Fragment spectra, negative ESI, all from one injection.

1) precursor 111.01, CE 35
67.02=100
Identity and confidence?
Tentative composition C5H3O3-. A better scan would help confirm this. Eluted at 532 s.

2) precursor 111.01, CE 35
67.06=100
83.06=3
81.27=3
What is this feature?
Tentative composition C5H3O3-. A better scan would help confirm this. Eluted at 527 s.

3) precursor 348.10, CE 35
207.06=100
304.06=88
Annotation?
Tentatively Ampicillin, CC1(C)SC2C(NC(=O)C(N)c3ccccc3)C(=O)N2C1C(=O)O or a related isomer (C16H19N3O4S, [M-H]-). A better scan would help confirm this. Eluted at 526 s.
Candidates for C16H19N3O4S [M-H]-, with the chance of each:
- Ampicillin, CC1(C)SC2C(NC(=O)C(N)c3ccccc3)C(=O)N2C1C(=O)O: 56%
- CC1(C)SC2CN(NC(=O)Cc3ccccc3)C(=O)N2C1C(=O)O: 6%
- Penicillin T, CC1(C)SC2C(NC(=O)Cc3ccc(N)cc3)C(=O)N2C1C(=O)O: 6%
- cephradine, CC1=C(C(=O)O)N2C(=O)C(NC(=O)C(N)C3=CCC=CC3)C2SC1: 4%
- none of these: 28%

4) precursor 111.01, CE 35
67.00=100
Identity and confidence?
Tentative composition C5H3O3-. May be an in-source fragment. Eluted at 536 s.

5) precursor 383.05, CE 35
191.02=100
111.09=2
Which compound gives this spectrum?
Composition C12H15O14-; not identified further. This ion alone may not settle the call. Eluted at 535 s.

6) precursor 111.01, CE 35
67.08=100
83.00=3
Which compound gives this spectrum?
Composition C5H3O3-; not identified further. May be an in-source fragment. Eluted at 531 s.

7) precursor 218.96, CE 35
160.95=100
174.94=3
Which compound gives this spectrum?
Composition C8H5Cl2O3-; not identified further. A better scan would help confirm this. Eluted at 527 s.

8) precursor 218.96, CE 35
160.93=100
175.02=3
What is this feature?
Composition C8H5Cl2O3-; not identified further. A better scan would help confirm this. Eluted at 529 s.

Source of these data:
Listed for the study as a whole: Jatropha curcas, blank sample
Mass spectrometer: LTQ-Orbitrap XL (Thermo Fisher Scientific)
Run details: organism: Jatropha curcas; dev stage: stage 2; isolate: KDRI2022_SE15_JC0002; tissue: fruit
Data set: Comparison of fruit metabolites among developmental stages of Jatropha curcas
